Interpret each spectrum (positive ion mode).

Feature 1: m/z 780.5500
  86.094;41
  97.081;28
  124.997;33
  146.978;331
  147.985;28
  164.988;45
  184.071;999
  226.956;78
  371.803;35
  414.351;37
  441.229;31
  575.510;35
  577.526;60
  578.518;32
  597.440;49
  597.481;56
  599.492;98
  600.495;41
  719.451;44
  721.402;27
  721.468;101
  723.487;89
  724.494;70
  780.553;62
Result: Composition C44H79NO8P+; not identified further. This scan alone may not settle the call. Observed at 793 s.

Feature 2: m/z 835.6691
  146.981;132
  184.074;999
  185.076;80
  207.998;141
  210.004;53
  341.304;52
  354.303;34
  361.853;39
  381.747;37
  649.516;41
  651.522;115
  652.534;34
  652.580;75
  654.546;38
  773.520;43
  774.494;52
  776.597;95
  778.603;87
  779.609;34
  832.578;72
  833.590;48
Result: Likely the lipid SM 44:5;O2 (C49H91N2O6P, [M+H]+). Observed at 795 s.
Peak formulas, by exact mass: 776.597 = C46H83NO6P+ loss of C3H9N; 651.522 = C38H72N2O4P+; 341.304 = C21H41O3+

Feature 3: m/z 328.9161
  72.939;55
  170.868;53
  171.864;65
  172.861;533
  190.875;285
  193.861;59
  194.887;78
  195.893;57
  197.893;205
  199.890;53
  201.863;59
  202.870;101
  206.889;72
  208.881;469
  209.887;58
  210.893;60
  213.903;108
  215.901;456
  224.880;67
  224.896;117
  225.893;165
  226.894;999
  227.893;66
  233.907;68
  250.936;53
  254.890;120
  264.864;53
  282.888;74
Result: Likely inorganic or metal-containing ion. Observed at 832 s.

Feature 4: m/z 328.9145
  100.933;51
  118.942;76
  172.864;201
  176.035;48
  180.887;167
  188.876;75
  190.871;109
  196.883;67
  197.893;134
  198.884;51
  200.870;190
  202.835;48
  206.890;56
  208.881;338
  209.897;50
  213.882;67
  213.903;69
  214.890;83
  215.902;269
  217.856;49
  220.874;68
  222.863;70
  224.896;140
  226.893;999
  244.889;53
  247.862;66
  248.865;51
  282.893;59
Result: Likely inorganic or metal-containing ion. Observed at 839 s.

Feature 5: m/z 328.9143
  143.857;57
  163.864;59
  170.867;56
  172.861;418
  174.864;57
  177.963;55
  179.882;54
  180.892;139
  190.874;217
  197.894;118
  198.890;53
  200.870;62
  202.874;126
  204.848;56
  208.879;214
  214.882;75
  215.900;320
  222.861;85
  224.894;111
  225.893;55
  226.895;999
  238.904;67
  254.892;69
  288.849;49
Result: Likely inorganic or metal-containing ion. Observed at 840 s.

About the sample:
Species: Mus musculus
Mass spectrometer: maXis
Study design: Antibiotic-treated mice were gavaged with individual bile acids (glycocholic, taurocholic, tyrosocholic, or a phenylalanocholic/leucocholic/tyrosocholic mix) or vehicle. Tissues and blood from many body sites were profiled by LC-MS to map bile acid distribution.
Run details: background: antibiotic treated (ampicillin, vancomycin, neomycin, metronidazole); treatment: vehicle gavage; method: C18 reverse phase, ESI positive, maXis Impact HD; health: healthy; material: liver; extract: methanol-water (7:3)
Project: Antibiotic Mice All Tissue
Keywords: Antibiotics, Bile Acids, Mice tissue
MassIVE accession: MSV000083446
